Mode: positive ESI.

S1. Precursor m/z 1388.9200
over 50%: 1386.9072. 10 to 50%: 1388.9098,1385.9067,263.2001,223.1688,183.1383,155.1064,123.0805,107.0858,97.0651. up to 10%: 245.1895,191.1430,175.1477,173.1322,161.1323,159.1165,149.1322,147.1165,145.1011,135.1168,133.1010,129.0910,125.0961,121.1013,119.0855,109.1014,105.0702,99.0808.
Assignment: Fragments with one fitting formula: 145.1011 C11H13+, 135.1168 C10H15+, 121.1013 C9H13+, 119.0855 C9H11+, 109.1014 C8H13+, 107.0858 C8H11+, 105.0702 C8H9+, 99.0808 C6H11O+, 97.0651 C6H9O+. Retention 19.5 min.

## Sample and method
Organism: Theonella swinhoei
MS platform: Q Exactive
Preparation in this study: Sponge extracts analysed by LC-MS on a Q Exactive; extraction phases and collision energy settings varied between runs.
Sample metadata: material: sponge tissue
Project: Theonella swinhoei (white chemotype)
